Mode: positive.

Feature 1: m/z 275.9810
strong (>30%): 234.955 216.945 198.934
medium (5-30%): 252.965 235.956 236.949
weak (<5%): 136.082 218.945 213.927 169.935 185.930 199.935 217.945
Reads as inorganic or metal-containing ion. (p = 0.80). tR 2.3 min.

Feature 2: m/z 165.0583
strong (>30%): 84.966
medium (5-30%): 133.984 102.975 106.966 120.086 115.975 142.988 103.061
Reads as inorganic or metal-containing ion. A better scan would help confirm this. (p = 0.77). tR 2.3 min.

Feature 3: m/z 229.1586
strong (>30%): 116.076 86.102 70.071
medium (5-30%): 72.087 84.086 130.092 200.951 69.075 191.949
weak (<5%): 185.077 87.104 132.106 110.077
Ion formula probably C16H21O+. Possibly formed in the source. Some main peaks are unassigned, so the spectrum may be mixed. tR 2.4 min.

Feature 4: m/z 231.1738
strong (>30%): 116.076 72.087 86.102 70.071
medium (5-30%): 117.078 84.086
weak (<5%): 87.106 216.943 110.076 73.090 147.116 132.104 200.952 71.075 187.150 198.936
The ion is C11H23N2O3+. A better scan would help confirm this. Some main peaks are unassigned, so the spectrum may be mixed. tR 2.4 min.

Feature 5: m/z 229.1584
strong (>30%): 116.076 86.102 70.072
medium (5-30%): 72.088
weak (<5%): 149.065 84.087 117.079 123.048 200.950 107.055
Ion formula probably C16H21O+. Possibly formed in the source. Some main peaks are unassigned, so the spectrum may be mixed. tR 2.5 min.

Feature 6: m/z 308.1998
strong (>30%): 308.200 [C16H26N3O3+ (precursor)] 137.112 264.210 [C15H26N3O+ (loss of CO2)]
medium (5-30%): 221.168 [C13H21N2O+ (loss of C3H5NO2)] 266.189 262.194 [C15H24N3O+ (loss of CH2O2)] 220.185 265.214 138.115
weak (<5%): 205.174 222.199 86.102 246.202 84.087 290.189 [C16H24N3O2+ (loss of H2O)] 222.173 110.078 107.056 267.195 128.112 164.134 150.120
Ion formula probably C16H26N3O3+. A better scan would help confirm this. (p = 0.67). tR 2.5 min.

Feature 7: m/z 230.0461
strong (>30%): 162.060 [C6H12NO2S+ (loss of CHNaO2)] 163.062
medium (5-30%): 144.048 [C6H10NOS+ (loss of CH3NaO3)] 116.054 [C5H10NS+] 145.053 202.023 210.048 134.065 [C5H12NOS+ (loss of C2HNaO3)] 192.038 220.030 117.057 175.028 203.026 164.065 208.033 86.102 158.104 211.052 174.024 [C6H8NO3S+ (loss of CH5NaO)] 116.075 193.040 206.012
Likely formula C7H13NO4S ([M+Na]+, ion C7H13NNaO4S+). Class: Carboxylic acids and derivatives. This ion alone may not settle the call. (p = 0.76). tR 2.7 min.

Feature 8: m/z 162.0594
strong (>30%): 116.054 [C5H10NS+ (loss of CH2O2)] 144.050 [C6H10NOS+ (loss of H2O)] 162.060 [C6H12NO2S+ (precursor)] 89.044
medium (5-30%): 134.065 [C5H12NOS+ (loss of CO)] 107.054 [C4H11OS+ (loss of C2HNO)] 117.060 133.057 106.070 [C4H12NS+ (loss of C2O2)] 145.054
weak (<5%): 105.050 79.060 91.060 154.044 90.046 148.013 143.039
Likely formula C6H11NO2S ([M+H]+, ion C6H12NO2S+). A better scan would help confirm this. (p = 0.79). tR 2.7 min.

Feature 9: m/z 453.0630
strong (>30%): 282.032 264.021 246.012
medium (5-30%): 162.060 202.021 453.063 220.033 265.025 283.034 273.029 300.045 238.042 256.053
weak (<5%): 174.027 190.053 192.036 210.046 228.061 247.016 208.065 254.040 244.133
Tentative formulas, best first: C18H17N2O10S+ 0.15. tR 2.7 min.

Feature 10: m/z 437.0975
strong (>30%): 230.046 [C12H8NO4+] 162.059
medium (5-30%): 282.032 231.049 264.022 246.011 208.065
weak (<5%): 411.081 [C18H16N2NaO8+ (loss of C2H2)] 163.062 190.054 393.071 365.076 283.035 202.022
Ion formula probably C20H18N2NaO8+. (p = 0.87). tR 2.7 min.

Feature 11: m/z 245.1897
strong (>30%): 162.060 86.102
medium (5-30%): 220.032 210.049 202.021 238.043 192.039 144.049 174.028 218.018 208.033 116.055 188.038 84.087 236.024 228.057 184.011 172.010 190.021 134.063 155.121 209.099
Ion formula probably C12H25N2O3+. A better scan would help confirm this. Some main peaks are unassigned, so the spectrum may be mixed. tR 2.8 min.

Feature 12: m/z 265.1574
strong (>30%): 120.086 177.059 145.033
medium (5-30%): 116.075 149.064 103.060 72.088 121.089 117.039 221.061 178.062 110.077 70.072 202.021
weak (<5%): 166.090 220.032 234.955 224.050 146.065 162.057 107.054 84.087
Likely formula C14H20N2O3 ([M+H]+, ion C14H21N2O3+). Some main peaks are unassigned, so the spectrum may be mixed. tR 2.8 min.

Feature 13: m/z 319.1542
strong (>30%): 277.134 [C13H17N4O3+ (loss of CH2N2)] 259.123 [C13H15N4O2+ (loss of CH4N2O)] 231.080 [C12H11N2O3+ (loss of C2H8N4)]
medium (5-30%): 302.129 [C14H16N5O3+ (loss of NH3)] 284.118 [C14H14N5O2+ (loss of H2O + NH3)] 110.076 86.101 278.136 319.151 [C14H19N6O3+ (precursor)] 132.049 150.061 151.126 162.058
weak (<5%): 136.080 176.074 257.105 [C13H13N4O2+ (loss of CH6N2O)] 233.143 [C12H17N4O+ (loss of C2H2N2O2)] 84.086 114.095 120.086 143.122 232.089
Ion formula probably C14H19N6O3+. A better scan would help confirm this. (p = 0.68). tR 2.9 min.

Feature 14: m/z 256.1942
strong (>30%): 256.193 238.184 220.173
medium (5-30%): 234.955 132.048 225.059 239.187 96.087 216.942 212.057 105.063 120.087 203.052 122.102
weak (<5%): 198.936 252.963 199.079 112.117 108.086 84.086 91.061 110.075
Ion formula probably C14H26NO3+. A better scan would help confirm this. tR 3.0 min.

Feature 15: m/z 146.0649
strong (>30%): 128.054 [C6H10NS+ (loss of H2O)] 146.064 [C6H12NOS+ (precursor)] 129.051
medium (5-30%): 91.061 105.049 117.061 101.045
weak (<5%): 119.064 123.049
Likely formula C6H11NOS ([M+H]+, ion C6H12NOS+). A better scan would help confirm this. (p = 0.78). tR 3.0 min.

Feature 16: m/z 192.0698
strong (>30%): 146.065 [C6H12NOS+ (loss of CH2O2)] 128.054 [C6H10NS+ (loss of CH2O2 + H2O)]
medium (5-30%): 132.049 [C5H10NOS+ (loss of C2H4O2)] 147.068 118.070 [C5H12NS+ (loss of C2H2O3)] 129.054
weak (<5%): 91.060
Tentatively N-acetyl-dl-methionine, CSCCC(NC(C)=O)C(=O)O (C7H13NO3S, [M+H]+). Class: Carboxylic acids and derivatives. (p = 0.52). tR 3.0 min.
Chance of each structure for C7H13NO3S [M+H]+: N-acetyl-dl-methionine, CSCCC(NC(C)=O)C(=O)O: 52% | CC(=O)CNC(CCS)C(=O)O: 5% | not listed: 43%

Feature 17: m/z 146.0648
strong (>30%): 128.054 [C6H10NS+ (loss of H2O)] 129.054
medium (5-30%): 146.065 [C6H12NOS+ (precursor)] 91.060 117.061 132.049 [C5H10NOS+ (loss of CH2)] 105.050 130.047 118.069 [C5H12NS+ (loss of CO)] 130.068
weak (<5%): 101.045 95.055 102.052 77.045 103.059
Likely formula C6H11NOS ([M+H]+, ion C6H12NOS+). A better scan would help confirm this. (p = 0.76). tR 3.1 min.

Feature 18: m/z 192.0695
strong (>30%): 146.065 [C6H12NOS+ (loss of CH2O2)] 128.054 [C6H10NS+ (loss of CH2O2 + H2O)]
medium (5-30%): 132.049 [C5H10NOS+ (loss of C2H4O2)] 147.068 118.070 [C5H12NS+ (loss of C2H2O3)] 129.055
weak (<5%): 104.055 91.060
Tentatively N-acetyl-dl-methionine, CSCCC(NC(C)=O)C(=O)O (C7H13NO3S, [M+H]+). Class: Carboxylic acids and derivatives. (p = 0.52). tR 3.1 min.
Chance of each structure for C7H13NO3S [M+H]+: N-acetyl-dl-methionine, CSCCC(NC(C)=O)C(=O)O: 52% | CC(=O)CNC(CCS)C(=O)O: 5% | not listed: 43%

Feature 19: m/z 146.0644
strong (>30%): 128.054 [C6H10NS+ (loss of H2O)] 129.053
medium (5-30%): 146.064 [C6H12NOS+ (precursor)] 91.059 [C4H11S+ (loss of C2HNO)] 132.049 [C5H10NOS+ (loss of CH2)] 105.051 130.066 117.062 102.052
weak (<5%): 101.044 [C5H9S+ (loss of CH3NO)] 118.068 95.055 107.055 104.054 103.060 133.055 122.025 144.048
Likely formula C6H11NOS ([M+H]+, ion C6H12NOS+). A better scan would help confirm this. (p = 0.82). tR 3.1 min.

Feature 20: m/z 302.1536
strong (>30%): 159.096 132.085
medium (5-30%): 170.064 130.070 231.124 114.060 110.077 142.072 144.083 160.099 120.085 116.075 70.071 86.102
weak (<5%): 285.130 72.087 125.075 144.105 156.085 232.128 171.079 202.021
Tentative formulas, best first: C13H24N3O3S+ 0.58. Top candidate: [M+H]+ of C13H23N3O3S. Under C13H24N3O3S+: fragments: 285.130 C13H21N2O3S+, 170.064 C8H12NOS+, 159.096 C7H15N2S+, 132.085 C6H14NS+, 130.070 C6H12NS+, 120.085 C5H14NS+. tR 3.2 min.

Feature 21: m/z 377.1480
strong (>30%): 243.091
medium (5-30%): 377.147 [C17H21N4O6+ (precursor)] 86.102 120.086 129.107 166.091 84.088 172.092 244.099 [C14H14NO3+] 110.077 147.118 [C11H15+] 216.080 200.086 198.074 [C4H12N3O6+] 70.070 84.051 146.064 74.067 72.085 130.068 285.097 173.135 [C13H17+]
Tentatively Riboflavin, Cc1cc2nc3c(=O)[nH]c(=O)nc-3n(CC(O)C(O)C(O)CO)c2cc1C (C17H20N4O6, [M+H]+). Class: Pteridines and derivatives. (p = 0.58). tR 3.2 min.
Chance of each structure for C17H20N4O6 [M+H]+: Riboflavin, Cc1cc2nc3c(=O)[nH]c(=O)nc-3n(CC(O)C(O)C(O)CO)c2cc1C: 58% | Cc1ccc2c(nc3c(=O)[nH]c(=O)nc-3n2CC(O)C(O)C(O)CO)c1C: 8% | Cc1cc2nc3[nH]c(=O)n(CC(O)C(O)C(O)CO)c(=O)c3nc2cc1C: 3% | not listed: 31%

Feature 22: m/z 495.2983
strong (>30%): 495.299 [C28H39N4O4+ (precursor)]
medium (5-30%): 466.272 [C27H36N3O4+ (loss of CH3N)] 478.272 [C28H36N3O4+ (loss of NH3)] 421.215 [C25H29N2O4+ (loss of C3H10N2)] 155.123 467.275 225.094 [C15H13O2+] 452.257 [C26H34N3O4+ (loss of C2H5N)] 112.117 350.178 [C22H24NO3+]
weak (<5%): 479.275 100.081 129.143 253.089 [C16H13O3+] 422.218 453.259 271.100 229.206 324.163 [C20H22NO3+] 213.095 84.087 368.189 [C22H26NO4+]
Likely formula C28H38N4O4 ([M+H]+, ion C28H39N4O4+). Class: Macrolactams. (p = 0.77). tR 3.2 min.
Chance of each structure for C28H38N4O4 [M+H]+: O=C1CC2NCCCNCCCCN(CCCN1)C(=O)CCc1ccc(O)c(c1)Oc1ccc2cc1 (in silico): 17% | not listed: 83%

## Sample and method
MS platform: impact
Run details: run type: pooled QC; method: LC-MS C18 positive ESI, maXis Impact
Repository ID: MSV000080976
